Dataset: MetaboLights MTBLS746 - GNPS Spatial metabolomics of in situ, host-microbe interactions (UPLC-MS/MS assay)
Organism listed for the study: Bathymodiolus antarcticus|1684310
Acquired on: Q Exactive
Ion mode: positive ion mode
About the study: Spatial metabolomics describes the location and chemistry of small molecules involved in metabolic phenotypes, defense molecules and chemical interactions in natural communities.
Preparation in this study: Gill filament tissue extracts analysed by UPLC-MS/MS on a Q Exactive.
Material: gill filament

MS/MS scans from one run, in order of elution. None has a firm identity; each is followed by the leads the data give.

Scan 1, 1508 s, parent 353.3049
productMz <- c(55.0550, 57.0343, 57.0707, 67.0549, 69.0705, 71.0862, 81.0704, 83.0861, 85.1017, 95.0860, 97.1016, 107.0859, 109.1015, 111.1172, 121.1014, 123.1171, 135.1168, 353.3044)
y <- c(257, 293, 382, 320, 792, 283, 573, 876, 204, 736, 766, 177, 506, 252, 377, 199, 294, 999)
ann <- c("C4H7+", "C3H5O+", "C4H9+", "C5H7+", "C5H9+", "C5H11+", "C6H9+", "C6H11+", "C6H13+", "C7H11+", "C7H13+", "C8H11+", "C8H13+", "C8H15+", "C9H13+", "C9H15+", "C10H15+", "C22H41O3+ (precursor)")
-> Probably MG 19:1, C22H42O4, as [M+H-H2O]+. Confidence 0.86.

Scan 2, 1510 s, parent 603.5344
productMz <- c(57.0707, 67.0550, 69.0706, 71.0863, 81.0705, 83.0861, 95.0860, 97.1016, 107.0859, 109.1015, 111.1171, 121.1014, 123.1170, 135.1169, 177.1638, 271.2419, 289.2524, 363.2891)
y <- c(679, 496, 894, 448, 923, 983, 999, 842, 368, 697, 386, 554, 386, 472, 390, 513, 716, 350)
ann <- c("C4H9+", "C5H7+", "C5H9+", "C5H11+", "C6H9+", "C6H11+", "C7H11+", "C7H13+", "C8H11+", "C8H13+", "C8H15+", "C9H13+", "C9H15+", "C10H15+", "C13H21+", "C20H31+", NA, NA)
-> Likely formula C39H72O5 ([M+H-H2O]+, ion C39H71O4+). Confidence 0.90.

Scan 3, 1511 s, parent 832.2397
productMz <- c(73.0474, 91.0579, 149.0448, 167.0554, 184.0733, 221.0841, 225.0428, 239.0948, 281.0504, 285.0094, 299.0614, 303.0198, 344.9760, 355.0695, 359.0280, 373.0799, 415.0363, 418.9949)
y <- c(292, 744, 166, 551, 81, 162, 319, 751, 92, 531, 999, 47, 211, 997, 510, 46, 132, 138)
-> Likely siloxane background ion. Confidence 0.95.

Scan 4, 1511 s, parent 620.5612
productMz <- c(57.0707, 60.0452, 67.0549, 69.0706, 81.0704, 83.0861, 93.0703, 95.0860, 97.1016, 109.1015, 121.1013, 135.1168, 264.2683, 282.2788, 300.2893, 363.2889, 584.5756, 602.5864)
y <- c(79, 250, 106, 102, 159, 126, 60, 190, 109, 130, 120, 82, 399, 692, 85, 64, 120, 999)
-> Fragments with one fitting formula: 135.1168 C10H15+, 121.1013 C9H13+, 109.1015 C8H13+, 97.1016 C7H13+, 95.0860 C7H11+, 93.0703 C7H9+, 83.0861 C6H11+, 81.0704 C6H9+, 69.0706 C5H9+. Formula: undetermined. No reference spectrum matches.

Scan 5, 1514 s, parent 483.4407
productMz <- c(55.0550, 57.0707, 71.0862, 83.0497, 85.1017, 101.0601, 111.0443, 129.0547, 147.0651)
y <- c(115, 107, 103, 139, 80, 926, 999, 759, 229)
ann <- c("C4H7+", "C4H9+", "C5H11+", "C5H7O+", "C6H13+", "C5H9O2+", "C6H7O2+", "C6H9O3+", "C6H11O4+")
-> Likely formula C30H58O4 ([M+H]+, ion C30H59O4+). Confidence 0.99.
Structure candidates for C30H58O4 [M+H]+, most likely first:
6-oxo-6-tetracosoxyhexanoic acid, CCCCCCCCCCCCCCCCCCCCCCCCOC(=O)CCCCC(=O)O, p=8%
didodecyl hexanedioate, CCCCCCCCCCCCOC(=O)CCCCC(=O)OCCCCCCCCCCCC, p=6%
6-O-tridecyl 1-O-undecyl hexanedioate, CCCCCCCCCCCCCOC(=O)CCCCC(=O)OCCCCCCCCCCC, p=4%
other, p=82%

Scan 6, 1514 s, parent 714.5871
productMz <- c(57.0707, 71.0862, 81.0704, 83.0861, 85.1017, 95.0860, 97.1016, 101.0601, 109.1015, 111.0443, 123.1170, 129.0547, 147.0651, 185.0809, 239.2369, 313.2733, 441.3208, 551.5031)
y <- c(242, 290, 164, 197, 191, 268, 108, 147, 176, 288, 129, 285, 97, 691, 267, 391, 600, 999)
ann <- c("C4H9+", "C5H11+", "C6H9+", "C6H11+", "C6H13+", "C7H11+", "C7H13+", "C5H9O2+", "C8H13+", "C6H7O2+", "C9H15+", "C6H9O3+", "C6H11O4+", "C9H13O4+", "C16H31O+", NA, NA, NA)
-> Composition C41H80NO8+; not identified further. Confidence 1.00.

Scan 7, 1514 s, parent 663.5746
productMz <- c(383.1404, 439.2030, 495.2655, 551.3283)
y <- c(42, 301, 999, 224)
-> Composition C41H76NO5+; not identified further. What was isolated is the M+1 isotope of that ion.

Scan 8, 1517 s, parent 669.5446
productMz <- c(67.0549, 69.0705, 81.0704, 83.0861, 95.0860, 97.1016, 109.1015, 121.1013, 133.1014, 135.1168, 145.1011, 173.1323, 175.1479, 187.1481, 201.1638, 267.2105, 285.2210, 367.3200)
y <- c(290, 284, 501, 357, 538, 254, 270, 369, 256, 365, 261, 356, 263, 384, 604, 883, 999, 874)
ann <- c("C5H7+", "C5H9+", "C6H9+", "C6H11+", "C7H11+", "C7H13+", "C8H13+", "C9H13+", "C10H13+", "C10H15+", "C11H13+", "C13H17+", "C13H19+", "C14H19+", "C15H21+", NA, NA, NA)
-> Tentative composition C43H73O5+. Confidence 0.84.

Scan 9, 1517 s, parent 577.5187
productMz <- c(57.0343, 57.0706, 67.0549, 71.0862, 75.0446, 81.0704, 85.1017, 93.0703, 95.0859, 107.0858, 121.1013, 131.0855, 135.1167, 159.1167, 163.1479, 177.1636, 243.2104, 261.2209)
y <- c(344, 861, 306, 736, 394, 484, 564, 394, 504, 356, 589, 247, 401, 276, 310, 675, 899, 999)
ann <- c("C3H5O+", "C4H9+", "C5H7+", "C5H11+", "C3H7O2+", "C6H9+", "C6H13+", "C7H9+", "C7H11+", "C8H11+", "C9H13+", "C10H11+", "C10H15+", "C12H15+", "C12H19+", "C13H21+", NA, NA)
-> Composition C37H69O4+; not identified further. Confidence 1.00.

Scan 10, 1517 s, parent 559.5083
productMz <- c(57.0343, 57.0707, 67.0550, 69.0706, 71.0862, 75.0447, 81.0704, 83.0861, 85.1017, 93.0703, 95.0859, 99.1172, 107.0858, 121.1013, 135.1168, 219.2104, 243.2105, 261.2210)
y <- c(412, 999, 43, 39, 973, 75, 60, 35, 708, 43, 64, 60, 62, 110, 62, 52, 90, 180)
ann <- c("C3H5O+", "C4H9+", "C5H7+", NA, "C5H11+", "C3H7O2+", "C6H9+", NA, "C6H13+", "C7H9+", "C7H11+", "C7H15+", "C8H11+", "C9H13+", "C10H15+", "C16H27+", "C18H27+", NA)
-> Tentative composition C37H67O3+. Another ion of the same compound would help confirm this. Confidence 0.87.

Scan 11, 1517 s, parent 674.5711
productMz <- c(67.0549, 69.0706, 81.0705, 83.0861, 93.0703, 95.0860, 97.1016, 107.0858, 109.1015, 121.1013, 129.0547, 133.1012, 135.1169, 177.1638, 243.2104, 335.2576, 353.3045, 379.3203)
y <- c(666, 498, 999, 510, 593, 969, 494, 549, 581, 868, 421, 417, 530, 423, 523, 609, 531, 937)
ann <- c("C5H7+", "C5H9+", "C6H9+", "C6H11+", "C7H9+", "C7H11+", "C7H13+", "C8H11+", "C8H13+", "C9H13+", "C6H9O3+", "C10H13+", "C10H15+", "C13H21+", "C18H27+", NA, NA, NA)
-> Tentative composition C42H76NO5+. Confidence 0.76.

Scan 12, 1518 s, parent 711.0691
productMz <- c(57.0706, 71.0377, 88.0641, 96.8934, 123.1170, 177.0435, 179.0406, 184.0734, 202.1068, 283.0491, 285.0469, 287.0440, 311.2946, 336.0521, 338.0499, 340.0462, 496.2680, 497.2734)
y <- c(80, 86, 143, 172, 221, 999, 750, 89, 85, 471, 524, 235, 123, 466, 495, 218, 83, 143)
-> Fragments with one fitting formula: 123.1170 C9H15+. Formula: undetermined. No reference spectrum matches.

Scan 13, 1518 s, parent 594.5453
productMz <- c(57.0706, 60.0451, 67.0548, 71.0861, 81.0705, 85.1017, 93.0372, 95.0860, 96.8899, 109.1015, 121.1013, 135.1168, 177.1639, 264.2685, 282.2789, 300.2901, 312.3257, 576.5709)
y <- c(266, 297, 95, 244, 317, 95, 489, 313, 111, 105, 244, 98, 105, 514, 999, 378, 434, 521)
ann <- c("C4H9+", "C2H6NO+", "C5H7+", "C5H11+", "C6H9+", "C6H13+", NA, "C7H11+", NA, "C8H13+", "C9H13+", "C10H15+", "C13H21+", "C18H34N+", NA, "C18H38NO2+", NA, NA)
-> Tentative composition C37H72NO4+. Confidence 0.80.

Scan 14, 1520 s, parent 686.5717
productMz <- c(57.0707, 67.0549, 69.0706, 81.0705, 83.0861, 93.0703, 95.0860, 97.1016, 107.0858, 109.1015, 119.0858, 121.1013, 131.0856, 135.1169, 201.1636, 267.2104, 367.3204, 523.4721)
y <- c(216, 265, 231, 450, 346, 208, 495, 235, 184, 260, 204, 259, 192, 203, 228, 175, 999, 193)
ann <- c("C4H9+", "C5H7+", "C5H9+", "C6H9+", "C6H11+", "C7H9+", "C7H11+", "C7H13+", "C8H11+", "C8H13+", "C9H11+", "C9H13+", "C10H11+", "C10H15+", "C15H21+", NA, NA, "C33H63O4+ (C10H13NO lost)")
-> Composition C43H76NO5+; not identified further. Confidence 0.99.

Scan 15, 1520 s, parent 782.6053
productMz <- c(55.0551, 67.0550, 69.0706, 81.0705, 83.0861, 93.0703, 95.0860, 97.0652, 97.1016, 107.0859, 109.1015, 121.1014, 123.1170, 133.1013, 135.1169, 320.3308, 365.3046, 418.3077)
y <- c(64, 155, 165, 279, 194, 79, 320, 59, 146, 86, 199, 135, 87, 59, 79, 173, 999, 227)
ann <- c("C4H7+", "C5H7+", "C5H9+", "C6H9+", "C6H11+", "C7H9+", "C7H11+", "C6H9O+", "C7H13+", "C8H11+", "C8H13+", "C9H13+", "C9H15+", "C10H13+", "C10H15+", NA, NA, "C26H42O4+•")
-> Composition C45H85NO7P+; not identified further. Confidence 0.98.

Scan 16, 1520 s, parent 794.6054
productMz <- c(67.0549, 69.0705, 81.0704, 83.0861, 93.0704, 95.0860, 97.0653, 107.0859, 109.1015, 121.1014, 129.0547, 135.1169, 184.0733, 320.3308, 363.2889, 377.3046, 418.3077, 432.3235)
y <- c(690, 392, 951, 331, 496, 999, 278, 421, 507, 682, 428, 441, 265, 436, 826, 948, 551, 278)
ann <- c("C5H7+", "C5H9+", "C6H9+", "C6H11+", "C7H9+", "C7H11+", "C6H9O+", "C8H11+", "C8H13+", "C9H13+", "C6H9O3+", "C10H15+", "C5H15NO4P+", NA, NA, NA, "C26H42O4+•", "C27H44O4+•")
-> Tentative composition C46H85NO7P+. Confidence 0.65.

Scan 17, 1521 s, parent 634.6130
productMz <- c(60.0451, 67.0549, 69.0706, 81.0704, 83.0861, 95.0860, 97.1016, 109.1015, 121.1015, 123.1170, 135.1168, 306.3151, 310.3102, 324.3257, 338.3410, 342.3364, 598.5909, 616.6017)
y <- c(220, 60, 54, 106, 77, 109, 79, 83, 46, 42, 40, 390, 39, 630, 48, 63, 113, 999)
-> Composition C41H80NO3+; not identified further.

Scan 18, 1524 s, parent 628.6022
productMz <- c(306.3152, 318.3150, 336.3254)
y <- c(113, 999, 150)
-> Composition C42H78NO2+; not identified further.

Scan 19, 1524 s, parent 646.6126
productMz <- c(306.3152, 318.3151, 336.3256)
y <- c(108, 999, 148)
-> Composition C42H80NO3+; not identified further.

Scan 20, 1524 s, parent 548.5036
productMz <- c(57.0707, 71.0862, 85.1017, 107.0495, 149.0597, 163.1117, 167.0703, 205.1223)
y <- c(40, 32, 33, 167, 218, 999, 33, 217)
ann <- c("C4H9+", NA, NA, "C7H7O+", "C9H9O2+", "C11H15O+", NA, "C13H17O2+")
-> [M+NH4]+ of C35H62O3; probably Irganox 1076, CCCCCCCCCCCCCCCCCCOC(=O)CCc1cc(C(C)(C)C)c(O)c(C(C)(C)C)c1 or a near isomer. Confidence 0.71.
Structure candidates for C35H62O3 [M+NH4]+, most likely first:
docosyl 3-(3-tert-butyl-4-hydroxyphenyl)propanoate, CCCCCCCCCCCCCCCCCCCCCCOC(=O)CCc1ccc(O)c(C(C)(C)C)c1, p=30%
Irganox 1076, CCCCCCCCCCCCCCCCCCOC(=O)CCc1cc(C(C)(C)C)c(O)c(C(C)(C)C)c1, p=14%
octadecyl 3-(2,5-ditert-butyl-4-hydroxyphenyl)propanoate, CCCCCCCCCCCCCCCCCCOC(=O)CCc1cc(C(C)(C)C)c(O)cc1C(C)(C)C, p=4%
other, p=52%

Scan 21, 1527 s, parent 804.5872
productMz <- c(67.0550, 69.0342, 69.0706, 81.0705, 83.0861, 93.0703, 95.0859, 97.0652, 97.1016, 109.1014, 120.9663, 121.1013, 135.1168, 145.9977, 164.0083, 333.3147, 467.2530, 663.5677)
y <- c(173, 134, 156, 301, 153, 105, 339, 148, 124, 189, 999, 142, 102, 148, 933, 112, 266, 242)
ann <- c("C5H7+", "C4H5O+", "C5H9+", "C6H9+", "C6H11+", "C7H9+", "C7H11+", "C6H9O+", "C7H13+", "C8H13+", NA, "C9H13+", "C10H15+", "C2H6NNaO3P+", "C2H8NNaO4P+", "C21H42NaO+", NA, NA)
-> Tentative composition C45H84NNaO7P+. Confidence 0.53.

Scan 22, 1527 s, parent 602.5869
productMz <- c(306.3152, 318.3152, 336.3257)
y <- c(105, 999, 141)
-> Composition C40H76NO2+; not identified further.

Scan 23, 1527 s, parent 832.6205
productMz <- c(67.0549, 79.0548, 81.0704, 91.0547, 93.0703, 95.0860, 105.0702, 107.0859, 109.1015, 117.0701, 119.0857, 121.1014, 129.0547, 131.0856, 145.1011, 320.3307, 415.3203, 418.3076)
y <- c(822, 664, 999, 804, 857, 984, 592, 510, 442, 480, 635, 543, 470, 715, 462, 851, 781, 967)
ann <- c("C5H7+", "C6H7+", "C6H9+", "C7H7+", "C7H9+", "C7H11+", "C8H9+", "C8H11+", "C8H13+", "C9H9+", "C9H11+", "C9H13+", "C6H9O3+", "C10H11+", "C11H13+", NA, NA, NA)
-> Tentative composition C49H87NO7P+. Confidence 0.61.

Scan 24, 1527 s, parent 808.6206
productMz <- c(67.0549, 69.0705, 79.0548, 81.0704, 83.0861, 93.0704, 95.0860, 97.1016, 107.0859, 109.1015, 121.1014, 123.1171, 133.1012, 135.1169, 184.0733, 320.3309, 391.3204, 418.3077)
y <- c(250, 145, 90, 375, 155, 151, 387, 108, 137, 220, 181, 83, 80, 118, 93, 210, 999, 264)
ann <- c("C5H7+", "C5H9+", "C6H7+", "C6H9+", "C6H11+", "C7H9+", "C7H11+", "C7H13+", "C8H11+", "C8H13+", "C9H13+", "C9H15+", "C10H13+", "C10H15+", "C5H15NO4P+", NA, NA, "C26H42O4+•")
-> Tentative composition C47H87NO7P+. This spectrum alone may not be enough to confirm it. Confidence 0.65.

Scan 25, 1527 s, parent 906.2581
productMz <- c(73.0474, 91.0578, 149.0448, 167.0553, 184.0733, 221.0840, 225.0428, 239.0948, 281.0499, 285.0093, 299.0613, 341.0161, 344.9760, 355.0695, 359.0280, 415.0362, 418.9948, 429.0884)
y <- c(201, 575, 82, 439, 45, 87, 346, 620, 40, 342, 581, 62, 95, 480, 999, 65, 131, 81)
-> Likely siloxane background ion. Confidence 0.95.
